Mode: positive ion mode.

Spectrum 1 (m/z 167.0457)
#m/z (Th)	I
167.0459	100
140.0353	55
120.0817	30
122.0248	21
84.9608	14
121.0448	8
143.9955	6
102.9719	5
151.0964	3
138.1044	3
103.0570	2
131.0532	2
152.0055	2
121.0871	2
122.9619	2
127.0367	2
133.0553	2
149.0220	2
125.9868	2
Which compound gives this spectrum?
Best ion formula, uncertain: C7H7N2O3+. The call may need more than this one scan. Confidence 0.81. RT 0.8 min.
Peak formulas, by exact mass: 167.0459 C7H7N2O3+ (precursor); 140.0353 C6H6NO3+; 122.0248 C6H4NO2+
Structure candidates for C7H6N2O3 [M+H]+, most likely first: 9% 6-carbamoylpyridine-2-carboxylic acid, NC(=O)c1cccc(C(=O)O)n1; 6% 2-carbamoylpyridine-4-carboxylic acid, NC(=O)c1cc(C(=O)O)ccn1; 85% something else

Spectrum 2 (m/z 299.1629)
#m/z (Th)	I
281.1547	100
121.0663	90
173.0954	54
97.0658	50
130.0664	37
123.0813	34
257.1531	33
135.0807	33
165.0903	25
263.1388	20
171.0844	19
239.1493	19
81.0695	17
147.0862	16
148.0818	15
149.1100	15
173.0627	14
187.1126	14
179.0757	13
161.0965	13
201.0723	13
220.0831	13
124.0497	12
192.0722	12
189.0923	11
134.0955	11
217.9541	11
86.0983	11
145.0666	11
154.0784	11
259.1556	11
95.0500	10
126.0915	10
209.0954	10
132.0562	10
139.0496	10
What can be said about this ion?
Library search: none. No confident formula. Losses from the precursor: C2H2O to 257.1531. Fragments with one fitting formula: 132.0562 C7H6N3+, 123.0813 C8H11O+, 97.0658 C6H9O+, 95.0500 C6H7O+, 81.0695 C6H9+. RT 2.8 min.

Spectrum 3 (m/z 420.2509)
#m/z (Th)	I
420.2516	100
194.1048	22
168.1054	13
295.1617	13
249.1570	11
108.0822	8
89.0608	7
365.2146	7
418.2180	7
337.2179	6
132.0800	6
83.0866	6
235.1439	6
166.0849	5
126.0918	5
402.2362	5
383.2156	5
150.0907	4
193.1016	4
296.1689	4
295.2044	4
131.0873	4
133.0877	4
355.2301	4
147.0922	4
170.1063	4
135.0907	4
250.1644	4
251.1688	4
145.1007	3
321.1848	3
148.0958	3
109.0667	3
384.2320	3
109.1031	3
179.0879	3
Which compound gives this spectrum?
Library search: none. No confident formula. Losses from the precursor: 2 H2O to 384.2320. Fragments with one fitting formula: 147.0922 C9H11N2+, 108.0822 C7H10N+, 89.0608 C4H9O2+, 83.0866 C6H11+. Commonly read as 89.0608 (polyethylene glycol unit), though other structures fit. RT 2.8 min.

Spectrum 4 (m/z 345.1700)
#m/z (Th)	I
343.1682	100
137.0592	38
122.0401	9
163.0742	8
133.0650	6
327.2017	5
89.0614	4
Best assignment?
Ion C20H25O5+, likely [M+H]+ of C20H24O5; structure open. Some main peaks are unassigned, so the spectrum may be mixed. RT 2.8 min.

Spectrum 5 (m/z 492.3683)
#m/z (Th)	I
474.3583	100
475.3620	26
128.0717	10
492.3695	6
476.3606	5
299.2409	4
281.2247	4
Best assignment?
Ion C29H50NO5+, likely [M+H]+ of C29H49NO5; structure open. Confidence 0.88. RT 3.0 min.
Peak formulas, by exact mass: 492.3695 C29H50NO5+ (precursor); 474.3583 C29H48NO4+; 128.0717 C6H10NO2+

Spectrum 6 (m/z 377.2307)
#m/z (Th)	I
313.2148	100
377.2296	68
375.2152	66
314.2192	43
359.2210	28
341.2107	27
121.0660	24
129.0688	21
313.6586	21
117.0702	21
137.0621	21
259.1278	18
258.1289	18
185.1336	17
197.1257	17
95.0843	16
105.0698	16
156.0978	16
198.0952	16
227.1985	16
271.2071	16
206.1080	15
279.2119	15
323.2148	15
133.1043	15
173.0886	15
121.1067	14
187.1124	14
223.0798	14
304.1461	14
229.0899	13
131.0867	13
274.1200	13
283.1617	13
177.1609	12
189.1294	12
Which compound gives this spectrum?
Best ion formula, uncertain: C20H34NaO5+. RT 3.1 min.

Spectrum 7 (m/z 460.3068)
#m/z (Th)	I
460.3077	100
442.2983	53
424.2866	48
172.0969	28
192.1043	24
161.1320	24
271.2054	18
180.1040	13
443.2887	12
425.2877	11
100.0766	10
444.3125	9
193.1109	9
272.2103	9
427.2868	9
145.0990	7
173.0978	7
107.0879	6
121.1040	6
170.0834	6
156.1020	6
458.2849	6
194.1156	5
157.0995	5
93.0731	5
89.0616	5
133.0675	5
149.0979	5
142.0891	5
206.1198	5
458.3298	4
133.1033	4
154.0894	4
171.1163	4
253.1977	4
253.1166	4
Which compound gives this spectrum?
Ion formula C27H42NO5+; adduct and structure open. RT 3.2 min.

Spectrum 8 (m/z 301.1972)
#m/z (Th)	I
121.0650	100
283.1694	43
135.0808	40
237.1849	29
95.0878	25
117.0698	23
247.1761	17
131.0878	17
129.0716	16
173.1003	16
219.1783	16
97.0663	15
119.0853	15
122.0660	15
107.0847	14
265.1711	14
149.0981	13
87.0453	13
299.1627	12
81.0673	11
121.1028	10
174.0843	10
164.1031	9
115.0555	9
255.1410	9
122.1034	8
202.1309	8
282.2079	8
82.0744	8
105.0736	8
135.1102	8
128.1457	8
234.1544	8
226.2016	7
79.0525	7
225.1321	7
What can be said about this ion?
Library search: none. No confident formula. Fragments with one fitting formula: 119.0853 C9H11+, 117.0698 C9H9+, 115.0555 C9H7+, 87.0453 C4H7O2+. RT 3.2 min.

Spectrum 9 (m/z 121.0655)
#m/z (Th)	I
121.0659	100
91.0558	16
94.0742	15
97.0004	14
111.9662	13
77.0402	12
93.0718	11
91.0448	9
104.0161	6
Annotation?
Ion formula C8H9O+; adduct and structure open. This scan alone may not settle the call. RT 3.3 min.

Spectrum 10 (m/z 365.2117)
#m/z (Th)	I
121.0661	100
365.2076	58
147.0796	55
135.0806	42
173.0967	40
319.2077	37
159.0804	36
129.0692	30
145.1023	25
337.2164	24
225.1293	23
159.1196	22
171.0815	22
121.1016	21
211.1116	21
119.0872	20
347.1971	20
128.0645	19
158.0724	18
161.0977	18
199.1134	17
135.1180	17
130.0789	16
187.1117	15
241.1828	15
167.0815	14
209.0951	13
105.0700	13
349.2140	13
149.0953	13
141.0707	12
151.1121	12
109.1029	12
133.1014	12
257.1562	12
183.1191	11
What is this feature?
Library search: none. No confident formula. Losses from the precursor: CH2O2 to 319.2077. Fragments with one fitting formula: 145.1023 C11H13+, 141.0707 C11H9+, 135.1180 C10H15+, 133.1014 C10H13+, 121.1016 C9H13+, 121.0661 C8H9O+, 105.0700 C8H9+. RT 3.4 min.

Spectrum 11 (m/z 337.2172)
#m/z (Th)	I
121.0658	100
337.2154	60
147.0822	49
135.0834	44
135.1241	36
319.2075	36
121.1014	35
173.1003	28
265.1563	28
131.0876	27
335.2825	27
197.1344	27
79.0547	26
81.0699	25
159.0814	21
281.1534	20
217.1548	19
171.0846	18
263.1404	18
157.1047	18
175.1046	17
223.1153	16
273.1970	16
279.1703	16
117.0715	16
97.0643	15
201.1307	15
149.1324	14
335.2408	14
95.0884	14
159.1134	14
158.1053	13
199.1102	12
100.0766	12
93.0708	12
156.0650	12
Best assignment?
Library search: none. No confident formula. Losses from the precursor: H2O to 319.2075. Fragments with one fitting formula: 149.1324 C11H17+, 121.1014 C9H13+, 121.0658 C8H9O+, 100.0766 C5H10NO+, 93.0708 C7H9+, 81.0699 C6H9+, 79.0547 C6H7+. RT 3.4 min.

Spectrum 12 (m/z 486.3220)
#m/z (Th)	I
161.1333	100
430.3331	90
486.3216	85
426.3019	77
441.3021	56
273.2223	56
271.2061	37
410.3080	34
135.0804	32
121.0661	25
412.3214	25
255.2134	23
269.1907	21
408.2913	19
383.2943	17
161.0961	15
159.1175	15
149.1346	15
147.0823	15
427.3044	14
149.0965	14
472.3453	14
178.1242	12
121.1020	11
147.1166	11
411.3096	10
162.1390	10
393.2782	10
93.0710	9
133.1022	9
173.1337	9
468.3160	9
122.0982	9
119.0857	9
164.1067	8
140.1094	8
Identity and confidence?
Best ion formula, uncertain: C29H44NO5+. Confidence 0.65. RT 3.5 min.
Peak formulas, by exact mass: 486.3216 C29H44NO5+ (precursor); 441.3021 C28H41O4+; 430.3331 C27H44NO3+; 426.3019 C27H40NO3+; 412.3214 C27H42NO2+; 410.3080 C27H40NO2+; 408.2913 C27H38NO2+; 273.2223 C19H29O+; 271.2061 C19H27O+; 269.1907 C19H25O+; 255.2134 C19H27+; 178.1242 C11H16NO+; 173.1337 C13H17+; 161.1333 C12H17+; 161.0961 C11H13O+; 159.1175 C12H15+; 149.0965 C10H13O+; 147.1166 C11H15+; 135.0804 C9H11O+; 133.1022 C10H13+; 121.1020 C9H13+; 121.0661 C8H9O+; 119.0857 C9H11+; 93.0710 C7H9+
Structure candidates for C29H43NO5 [M+H]+, most likely first: 10% CC(=O)OC1CCC2(C)C(=CCC3C2CCC2(C)C3CC3OC4(OCC(C)CC4=NO)C(C)C32)C1; 90% something else

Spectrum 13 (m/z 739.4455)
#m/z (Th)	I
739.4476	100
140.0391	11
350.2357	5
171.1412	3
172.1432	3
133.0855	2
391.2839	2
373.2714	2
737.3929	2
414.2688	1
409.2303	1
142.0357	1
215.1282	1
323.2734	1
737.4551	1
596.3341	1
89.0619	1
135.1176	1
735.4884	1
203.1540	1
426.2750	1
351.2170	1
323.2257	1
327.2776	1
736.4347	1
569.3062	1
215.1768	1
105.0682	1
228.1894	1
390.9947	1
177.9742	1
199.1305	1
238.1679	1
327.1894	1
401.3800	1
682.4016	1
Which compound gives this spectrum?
Best ion formula, uncertain: C34H68NaO15+. Another ion of the same compound would help confirm this. RT 3.7 min.

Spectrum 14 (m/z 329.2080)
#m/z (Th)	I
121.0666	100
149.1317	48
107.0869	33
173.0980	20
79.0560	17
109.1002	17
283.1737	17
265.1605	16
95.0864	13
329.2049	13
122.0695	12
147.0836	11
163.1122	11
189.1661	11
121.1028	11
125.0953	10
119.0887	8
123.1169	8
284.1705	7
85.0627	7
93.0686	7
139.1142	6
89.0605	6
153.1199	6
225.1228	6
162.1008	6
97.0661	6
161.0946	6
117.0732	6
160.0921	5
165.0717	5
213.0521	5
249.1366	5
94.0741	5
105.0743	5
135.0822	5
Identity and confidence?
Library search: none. No confident formula. Fragments with one fitting formula: 123.1169 C9H15+, 107.0869 C8H11+, 97.0661 C6H9O+, 95.0864 C7H11+, 89.0605 C4H9O2+. RT 3.7 min.

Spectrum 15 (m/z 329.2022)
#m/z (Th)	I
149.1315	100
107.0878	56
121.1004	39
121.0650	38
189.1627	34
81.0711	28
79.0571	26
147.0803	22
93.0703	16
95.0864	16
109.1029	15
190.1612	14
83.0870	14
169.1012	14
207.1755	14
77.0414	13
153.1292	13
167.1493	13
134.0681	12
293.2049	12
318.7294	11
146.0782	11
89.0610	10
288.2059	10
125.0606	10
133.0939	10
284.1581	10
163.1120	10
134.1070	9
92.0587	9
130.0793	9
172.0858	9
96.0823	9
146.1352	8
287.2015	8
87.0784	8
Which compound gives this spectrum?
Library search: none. No confident formula. Losses from the precursor: C6H10O5 to 167.1493. Fragments with one fitting formula: 169.1012 C13H13+, 125.0606 C7H9O2+, 95.0864 C7H11+, 93.0703 C7H9+, 81.0711 C6H9+. RT 3.8 min.

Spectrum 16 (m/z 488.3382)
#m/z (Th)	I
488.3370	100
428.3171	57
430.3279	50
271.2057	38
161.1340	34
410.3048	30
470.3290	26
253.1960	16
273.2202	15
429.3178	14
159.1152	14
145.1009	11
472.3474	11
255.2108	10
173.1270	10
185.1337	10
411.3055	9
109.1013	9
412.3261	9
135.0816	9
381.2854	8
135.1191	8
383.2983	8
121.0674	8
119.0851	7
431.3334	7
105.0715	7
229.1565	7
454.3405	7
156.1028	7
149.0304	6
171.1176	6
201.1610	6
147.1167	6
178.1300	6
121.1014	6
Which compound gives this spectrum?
Ion C29H46NO5+, likely [M+H]+ of C29H45NO5; structure open. Confidence 0.88. RT 3.8 min.
Peak formulas, by exact mass: 488.3370 C29H46NO5+ (precursor); 470.3290 C29H44NO4+; 428.3171 C27H42NO3+; 410.3048 C24H42O5+•; 383.2983 C26H39O2+; 271.2057 C19H27O+; 255.2108 C19H27+; 253.1960 C19H25+; 185.1337 C14H17+; 171.1176 C13H15+; 161.1340 C12H17+; 156.1028 C8H14NO2+; 147.1167 C11H15+; 145.1009 C11H13+; 135.0816 C9H11O+; 121.1014 C9H13+; 109.1013 C8H13+
Structure candidates for C29H45NO5 [M+H]+, most likely first: 17% CC(=O)OC1CCC2(C)C(CCC3C2CCC2(C)C3CC3OC4(OCC(C)CC4=NO)C(C)C32)C1; 5% CC(=O)OC1CCC2(C)C(CCC3C2CCC2(C)C3CC3OC4(CC(C)CO4)C(=NO)C(C)C32)C1; 78% something else

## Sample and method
Organism or sample type: Homo sapiens
Instrument: maXis
Preparation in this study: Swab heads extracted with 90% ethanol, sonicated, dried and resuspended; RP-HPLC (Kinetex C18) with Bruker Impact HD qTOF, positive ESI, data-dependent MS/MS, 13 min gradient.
Run details: material: feces (swab extract); extract: 90% ethanol; method: RP C18 LC-MS/MS positive, maXis qTOF
Title: AMG 500 antibiotics 09222016
MassIVE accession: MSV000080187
